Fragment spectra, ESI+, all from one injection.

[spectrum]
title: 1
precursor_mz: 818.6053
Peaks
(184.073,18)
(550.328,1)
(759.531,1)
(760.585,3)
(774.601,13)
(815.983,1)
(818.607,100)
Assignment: Ion C48H85NO7P+, likely [M+H]+ of C48H84NO7P; structure open. A better scan would help confirm this. Eluted at 7.1 min.
Annotated peaks: 818.607 C48H85NO7P+ precursor; 759.531 C45H76O7P+ loss of C3H9N; 184.073 C5H15NO4P+

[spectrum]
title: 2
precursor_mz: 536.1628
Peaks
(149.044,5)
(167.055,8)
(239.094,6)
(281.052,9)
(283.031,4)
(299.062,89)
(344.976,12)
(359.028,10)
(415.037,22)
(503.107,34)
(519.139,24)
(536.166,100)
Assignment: Reads as siloxane background ion. Eluted at 6.9 min.

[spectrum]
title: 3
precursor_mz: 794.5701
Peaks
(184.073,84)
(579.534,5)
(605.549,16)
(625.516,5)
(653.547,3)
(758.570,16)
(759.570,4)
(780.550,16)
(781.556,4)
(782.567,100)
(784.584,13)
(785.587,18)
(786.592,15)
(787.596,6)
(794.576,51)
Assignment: Ion formula probably C45H81NO8P+. Likely class: Glycerophospholipids. Eluted at 6.4 min.
Annotated peaks: 794.576 C45H81NO8P+ precursor; 780.550 C44H79NO8P+ loss of CH2; 605.549 C39H73O4+; 579.534 C37H71O4+; 184.073 C5H15NO4P+

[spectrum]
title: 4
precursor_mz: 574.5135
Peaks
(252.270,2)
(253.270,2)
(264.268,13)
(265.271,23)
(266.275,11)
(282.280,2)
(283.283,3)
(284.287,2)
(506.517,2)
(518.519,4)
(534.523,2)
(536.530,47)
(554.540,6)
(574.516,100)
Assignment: Ion formula C35H69NNaO3+; adduct and structure open. A better scan would help confirm this. Eluted at 7.2 min.

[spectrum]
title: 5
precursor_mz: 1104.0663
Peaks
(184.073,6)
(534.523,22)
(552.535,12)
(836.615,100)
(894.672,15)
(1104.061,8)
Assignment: Ion formula probably C70H139N2O6+. Much of the strong signal is not assigned to this ion. Eluted at 7.3 min.

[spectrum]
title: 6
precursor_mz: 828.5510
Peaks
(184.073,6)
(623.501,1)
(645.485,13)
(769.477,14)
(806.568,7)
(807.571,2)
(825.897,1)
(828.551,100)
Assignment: Ion C46H80NNaO8P+, likely [M+Na]+ of C46H80NO8P; structure open. Eluted at 6.2 min.
Annotated peaks: 828.551 C46H80NNaO8P+ precursor; 769.477 C43H71NaO8P+ loss of C3H9N

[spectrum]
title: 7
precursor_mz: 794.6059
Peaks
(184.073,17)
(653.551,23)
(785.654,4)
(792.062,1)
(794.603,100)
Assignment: Probably PC O-38:5, C46H84NO7P, as [M+H]+. A better scan would help confirm this. Eluted at 7.3 min.
Annotated peaks: 794.603 C46H85NO7P+ precursor; 184.073 C5H15NO4P+

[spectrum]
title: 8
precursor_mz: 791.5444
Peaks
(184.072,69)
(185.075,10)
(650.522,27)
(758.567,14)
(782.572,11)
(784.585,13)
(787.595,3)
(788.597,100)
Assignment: Ion formula probably C45H77NO8P+. The selected precursor is its M+1 isotope peak. Eluted at 6.5 min.

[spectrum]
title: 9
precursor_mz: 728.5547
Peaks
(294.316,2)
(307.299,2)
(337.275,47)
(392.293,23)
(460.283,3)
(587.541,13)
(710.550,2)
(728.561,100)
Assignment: Tentatively the lipid PE O-36:3 (C41H78NO7P, [M+H]+). Eluted at 7.4 min.
Annotated peaks: 728.561 C41H79NO7P+ precursor; 587.541 C39H71O3+; 460.283 C23H43NO6P+; 337.275 C21H37O3+; 307.299 C21H39O+

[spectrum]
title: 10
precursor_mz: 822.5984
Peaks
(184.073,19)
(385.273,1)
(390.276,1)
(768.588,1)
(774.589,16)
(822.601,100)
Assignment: Ion formula probably C47H85NO8P+. A better scan would help confirm this. Eluted at 6.8 min.
Annotated peaks: 822.601 C47H85NO8P+ precursor; 768.588 C44H83NO7P+ loss of C3H2O; 184.073 C5H15NO4P+

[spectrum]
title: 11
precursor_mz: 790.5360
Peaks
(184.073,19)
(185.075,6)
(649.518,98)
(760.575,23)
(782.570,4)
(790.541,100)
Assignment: Ion formula probably C45H77NO8P+. A better scan would help confirm this. Eluted at 6.4 min.
Annotated peaks: 790.541 C45H77NO8P+ precursor; 649.518 C43H69O4+; 184.073 C5H15NO4P+

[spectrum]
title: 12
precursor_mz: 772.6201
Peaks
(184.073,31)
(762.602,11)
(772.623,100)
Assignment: Ion C44H87NO7P+, likely [M+H]+ of C44H86NO7P; structure open. Eluted at 7.3 min.
Annotated peaks: 772.623 C44H87NO7P+ precursor; 184.073 C5H15NO4P+

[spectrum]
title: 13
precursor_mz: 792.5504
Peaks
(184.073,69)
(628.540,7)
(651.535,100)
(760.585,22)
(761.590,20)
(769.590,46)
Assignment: Ion formula probably C45H79NO8P+. Likely class: Glycerophospholipids. Eluted at 6.8 min.
Annotated peaks: 651.535 C43H71O4+; 184.073 C5H15NO4P+

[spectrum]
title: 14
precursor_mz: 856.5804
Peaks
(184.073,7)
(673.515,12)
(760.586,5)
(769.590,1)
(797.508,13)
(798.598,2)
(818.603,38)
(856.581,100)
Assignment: Ion formula probably C48H84NNaO8P+. A better scan would help confirm this. Eluted at 6.7 min.

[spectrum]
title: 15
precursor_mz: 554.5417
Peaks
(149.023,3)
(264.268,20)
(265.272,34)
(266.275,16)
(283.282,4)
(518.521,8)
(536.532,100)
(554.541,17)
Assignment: Ion formula probably C35H70NO3+. The selected precursor is its M+2 isotope peak. Eluted at 7.2 min.

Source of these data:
Run type: pooled QC
Project: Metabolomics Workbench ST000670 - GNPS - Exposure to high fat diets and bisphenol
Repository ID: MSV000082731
